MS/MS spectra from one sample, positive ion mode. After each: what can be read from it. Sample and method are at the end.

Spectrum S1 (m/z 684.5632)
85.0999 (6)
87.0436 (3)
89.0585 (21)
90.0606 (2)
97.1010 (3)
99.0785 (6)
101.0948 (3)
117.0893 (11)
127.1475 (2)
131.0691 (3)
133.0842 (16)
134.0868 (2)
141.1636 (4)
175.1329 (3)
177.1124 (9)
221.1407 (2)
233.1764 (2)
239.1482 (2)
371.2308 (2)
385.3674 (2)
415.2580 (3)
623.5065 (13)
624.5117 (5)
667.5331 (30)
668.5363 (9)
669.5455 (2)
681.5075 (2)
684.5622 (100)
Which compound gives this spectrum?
The ion is C36H78NO10+. This scan alone may not settle the call. Retention 8.3 min.

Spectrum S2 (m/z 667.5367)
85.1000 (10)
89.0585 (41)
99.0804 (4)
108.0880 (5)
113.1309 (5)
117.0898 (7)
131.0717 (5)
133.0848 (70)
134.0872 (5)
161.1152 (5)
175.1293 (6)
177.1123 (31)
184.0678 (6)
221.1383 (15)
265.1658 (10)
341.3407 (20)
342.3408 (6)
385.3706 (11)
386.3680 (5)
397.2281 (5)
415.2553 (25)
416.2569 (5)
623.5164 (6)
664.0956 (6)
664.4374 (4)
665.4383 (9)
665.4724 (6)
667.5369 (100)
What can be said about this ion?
Tentative composition C36H75O10+. This scan alone may not settle the call. (p = 0.79). Retention 8.3 min.
Structure candidates for C36H74O10 [M+H]+, most likely first: CCCCCCCCCCCCCCCCCCOCCOCCOCCOCCOCCOCCOCCOCCOCCO, p=0.17; none of these, p=0.83
Peaks: 99.0804 = C6H11O+; 341.3407 = C22H45O2+; 667.5369 = precursor

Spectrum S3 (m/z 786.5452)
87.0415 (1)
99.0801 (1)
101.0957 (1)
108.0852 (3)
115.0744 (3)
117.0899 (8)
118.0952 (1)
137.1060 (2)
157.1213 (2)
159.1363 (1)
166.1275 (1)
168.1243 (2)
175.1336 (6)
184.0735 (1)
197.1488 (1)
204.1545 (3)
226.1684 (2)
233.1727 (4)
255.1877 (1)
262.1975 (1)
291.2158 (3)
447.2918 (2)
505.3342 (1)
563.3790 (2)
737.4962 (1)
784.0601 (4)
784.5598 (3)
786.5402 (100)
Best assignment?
Tentative composition C46H77NO7P+. This scan alone may not settle the call. Retention 8.3 min.

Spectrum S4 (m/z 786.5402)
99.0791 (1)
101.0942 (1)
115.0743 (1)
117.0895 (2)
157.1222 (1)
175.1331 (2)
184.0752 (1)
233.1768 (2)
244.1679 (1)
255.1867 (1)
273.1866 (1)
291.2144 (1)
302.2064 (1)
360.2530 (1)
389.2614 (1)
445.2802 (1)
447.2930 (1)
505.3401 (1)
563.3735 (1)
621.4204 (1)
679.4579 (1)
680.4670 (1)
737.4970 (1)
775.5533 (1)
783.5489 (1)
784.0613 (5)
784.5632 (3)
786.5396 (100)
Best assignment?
Tentative composition C46H77NO7P+. This scan alone may not settle the call. Retention 8.3 min.

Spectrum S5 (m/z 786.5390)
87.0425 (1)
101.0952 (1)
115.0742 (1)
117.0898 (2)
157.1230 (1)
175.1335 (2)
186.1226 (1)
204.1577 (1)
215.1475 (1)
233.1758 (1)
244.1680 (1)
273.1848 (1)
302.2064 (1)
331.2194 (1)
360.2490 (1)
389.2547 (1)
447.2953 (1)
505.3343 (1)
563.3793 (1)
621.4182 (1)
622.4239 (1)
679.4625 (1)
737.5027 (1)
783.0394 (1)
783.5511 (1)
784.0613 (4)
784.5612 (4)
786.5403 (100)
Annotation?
Tentative composition C46H77NO7P+. This scan alone may not settle the call. Retention 8.3 min.

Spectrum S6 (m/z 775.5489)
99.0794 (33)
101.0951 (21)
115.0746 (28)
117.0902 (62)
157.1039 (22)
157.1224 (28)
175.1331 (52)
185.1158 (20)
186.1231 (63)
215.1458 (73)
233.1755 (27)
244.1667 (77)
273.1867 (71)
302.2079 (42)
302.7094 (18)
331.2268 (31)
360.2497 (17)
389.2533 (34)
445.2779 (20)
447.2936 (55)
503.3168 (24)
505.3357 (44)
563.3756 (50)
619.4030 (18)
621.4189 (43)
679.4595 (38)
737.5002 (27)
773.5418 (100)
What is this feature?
By mass alone: 157.1224 C9H17O2+. Retention 8.3 min.

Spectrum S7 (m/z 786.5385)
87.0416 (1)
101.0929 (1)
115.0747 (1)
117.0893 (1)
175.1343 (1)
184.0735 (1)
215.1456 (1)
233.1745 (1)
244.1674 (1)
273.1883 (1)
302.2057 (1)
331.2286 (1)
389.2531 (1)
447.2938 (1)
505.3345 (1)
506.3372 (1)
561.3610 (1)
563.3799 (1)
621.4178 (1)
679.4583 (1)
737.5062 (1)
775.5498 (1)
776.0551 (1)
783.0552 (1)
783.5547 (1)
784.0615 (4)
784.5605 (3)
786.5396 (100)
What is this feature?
Tentative composition C44H78NNaO7P+. This ion alone may not settle the call. Retention 8.3 min.

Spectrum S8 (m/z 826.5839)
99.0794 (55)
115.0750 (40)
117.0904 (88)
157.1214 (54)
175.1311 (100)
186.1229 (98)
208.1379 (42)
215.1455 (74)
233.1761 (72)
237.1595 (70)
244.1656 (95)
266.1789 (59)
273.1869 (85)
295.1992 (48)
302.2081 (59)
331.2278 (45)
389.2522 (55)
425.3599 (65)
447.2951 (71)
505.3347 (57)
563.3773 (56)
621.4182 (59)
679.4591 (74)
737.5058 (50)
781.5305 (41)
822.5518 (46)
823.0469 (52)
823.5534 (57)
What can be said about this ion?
By mass alone: 115.0750 C6H11O2+. Retention 8.4 min.

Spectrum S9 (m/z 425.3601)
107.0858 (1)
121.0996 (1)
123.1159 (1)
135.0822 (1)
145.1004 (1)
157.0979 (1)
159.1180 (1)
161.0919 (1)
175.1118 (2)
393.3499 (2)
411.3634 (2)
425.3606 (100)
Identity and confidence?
The ion is C24H50NaO4+. This ion alone may not settle the call. Retention 8.4 min.

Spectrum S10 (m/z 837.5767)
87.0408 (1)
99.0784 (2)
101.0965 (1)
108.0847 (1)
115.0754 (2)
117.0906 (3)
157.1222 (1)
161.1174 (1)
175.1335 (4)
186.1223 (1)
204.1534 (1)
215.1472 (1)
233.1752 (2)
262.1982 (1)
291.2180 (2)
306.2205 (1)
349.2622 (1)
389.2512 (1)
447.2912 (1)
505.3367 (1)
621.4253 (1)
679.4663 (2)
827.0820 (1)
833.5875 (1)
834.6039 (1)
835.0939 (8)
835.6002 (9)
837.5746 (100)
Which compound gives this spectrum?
By mass alone: 161.1174 C8H17O3+, 157.1222 C9H17O2+, 115.0754 C6H11O2+, 101.0965 C6H13O+. Retention 8.4 min.

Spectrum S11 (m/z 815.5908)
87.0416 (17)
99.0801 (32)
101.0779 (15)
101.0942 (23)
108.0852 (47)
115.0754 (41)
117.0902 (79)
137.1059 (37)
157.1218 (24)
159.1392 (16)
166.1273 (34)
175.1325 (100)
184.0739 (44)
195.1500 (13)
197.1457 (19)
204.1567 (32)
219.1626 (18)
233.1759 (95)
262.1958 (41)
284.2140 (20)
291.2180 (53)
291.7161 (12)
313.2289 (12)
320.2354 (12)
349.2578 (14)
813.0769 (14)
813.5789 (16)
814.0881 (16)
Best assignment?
By mass alone: 115.0754 C6H11O2+, 99.0801 C6H11O+. Retention 8.4 min.

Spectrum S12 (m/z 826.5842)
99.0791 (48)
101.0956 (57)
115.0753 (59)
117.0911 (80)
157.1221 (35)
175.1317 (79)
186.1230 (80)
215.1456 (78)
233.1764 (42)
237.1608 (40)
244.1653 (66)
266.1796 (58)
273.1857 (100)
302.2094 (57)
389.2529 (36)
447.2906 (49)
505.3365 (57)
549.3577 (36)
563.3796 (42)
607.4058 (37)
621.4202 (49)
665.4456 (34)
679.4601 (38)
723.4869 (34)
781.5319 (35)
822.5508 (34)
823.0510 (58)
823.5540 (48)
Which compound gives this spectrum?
By mass alone: 157.1221 C9H17O2+, 117.0911 C6H13O2+, 115.0753 C6H11O2+. Retention 8.4 min.

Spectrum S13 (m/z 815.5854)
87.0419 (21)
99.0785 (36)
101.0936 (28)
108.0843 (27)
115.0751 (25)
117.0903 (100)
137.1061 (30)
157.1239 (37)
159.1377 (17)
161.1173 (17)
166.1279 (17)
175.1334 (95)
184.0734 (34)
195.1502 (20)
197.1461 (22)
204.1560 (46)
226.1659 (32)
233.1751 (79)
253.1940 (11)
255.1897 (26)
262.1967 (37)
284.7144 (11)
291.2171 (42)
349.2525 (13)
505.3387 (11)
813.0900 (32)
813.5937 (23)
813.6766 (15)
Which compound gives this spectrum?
By mass alone: 161.1173 C8H17O3+, 159.1377 C9H19O2+, 115.0751 C6H11O2+. Retention 8.4 min.

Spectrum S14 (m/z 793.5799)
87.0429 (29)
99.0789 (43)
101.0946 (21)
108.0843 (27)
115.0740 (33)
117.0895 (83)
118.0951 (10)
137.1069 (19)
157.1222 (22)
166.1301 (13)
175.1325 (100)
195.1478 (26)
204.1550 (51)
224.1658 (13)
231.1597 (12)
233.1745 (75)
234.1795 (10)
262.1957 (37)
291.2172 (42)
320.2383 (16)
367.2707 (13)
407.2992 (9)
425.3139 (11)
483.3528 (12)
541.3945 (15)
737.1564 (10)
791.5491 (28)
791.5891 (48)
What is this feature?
By mass alone: 157.1222 C9H17O2+, 137.1069 C8H13N2+. Retention 8.4 min.

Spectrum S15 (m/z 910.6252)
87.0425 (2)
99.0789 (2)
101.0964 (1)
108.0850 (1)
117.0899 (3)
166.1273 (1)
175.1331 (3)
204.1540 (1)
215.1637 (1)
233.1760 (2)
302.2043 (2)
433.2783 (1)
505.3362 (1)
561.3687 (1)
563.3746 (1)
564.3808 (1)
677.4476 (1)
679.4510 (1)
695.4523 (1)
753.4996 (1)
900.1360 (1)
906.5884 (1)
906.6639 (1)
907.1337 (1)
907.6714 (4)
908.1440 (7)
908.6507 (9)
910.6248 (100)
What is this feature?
By mass alone: 101.0964 C6H13O+. Retention 8.5 min.

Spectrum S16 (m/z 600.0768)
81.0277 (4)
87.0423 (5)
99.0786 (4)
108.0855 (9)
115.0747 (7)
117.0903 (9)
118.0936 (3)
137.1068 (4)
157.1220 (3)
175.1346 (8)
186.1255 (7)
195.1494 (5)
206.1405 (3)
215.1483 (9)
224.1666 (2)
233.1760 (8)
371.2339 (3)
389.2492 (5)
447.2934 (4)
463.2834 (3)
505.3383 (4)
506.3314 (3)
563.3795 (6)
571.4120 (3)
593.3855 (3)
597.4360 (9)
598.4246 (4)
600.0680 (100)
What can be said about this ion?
By mass alone: 157.1220 C9H17O2+, 137.1068 C8H13N2+. Retention 8.5 min.

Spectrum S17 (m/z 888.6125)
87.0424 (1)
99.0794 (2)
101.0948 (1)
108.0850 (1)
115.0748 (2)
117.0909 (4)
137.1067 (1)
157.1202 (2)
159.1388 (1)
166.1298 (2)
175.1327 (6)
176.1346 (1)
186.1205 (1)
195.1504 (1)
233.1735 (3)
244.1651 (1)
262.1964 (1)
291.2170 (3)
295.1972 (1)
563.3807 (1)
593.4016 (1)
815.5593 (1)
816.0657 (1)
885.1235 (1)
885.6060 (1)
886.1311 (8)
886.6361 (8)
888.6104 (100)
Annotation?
By mass alone: 137.1067 C8H13N2+, 117.0909 C6H13O2+. Retention 8.5 min.

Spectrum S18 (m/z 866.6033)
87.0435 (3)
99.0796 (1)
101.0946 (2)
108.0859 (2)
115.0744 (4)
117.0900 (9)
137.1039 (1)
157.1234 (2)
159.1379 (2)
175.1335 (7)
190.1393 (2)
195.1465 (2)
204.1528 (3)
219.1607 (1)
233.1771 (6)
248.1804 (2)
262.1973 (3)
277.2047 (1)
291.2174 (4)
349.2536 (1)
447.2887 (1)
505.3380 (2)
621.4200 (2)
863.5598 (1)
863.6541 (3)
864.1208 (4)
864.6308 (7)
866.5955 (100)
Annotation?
By mass alone: 159.1379 C9H19O2+, 87.0435 C4H7O2+. Retention 8.5 min.

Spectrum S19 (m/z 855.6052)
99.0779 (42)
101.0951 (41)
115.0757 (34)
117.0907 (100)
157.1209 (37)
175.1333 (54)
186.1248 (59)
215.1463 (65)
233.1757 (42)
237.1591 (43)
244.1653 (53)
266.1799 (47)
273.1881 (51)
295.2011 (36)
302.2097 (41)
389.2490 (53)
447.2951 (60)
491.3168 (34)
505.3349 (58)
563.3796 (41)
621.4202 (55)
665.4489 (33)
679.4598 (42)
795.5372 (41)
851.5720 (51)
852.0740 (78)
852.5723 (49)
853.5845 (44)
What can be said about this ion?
By mass alone: 117.0907 C6H13O2+, 115.0757 C6H11O2+. Retention 8.6 min.
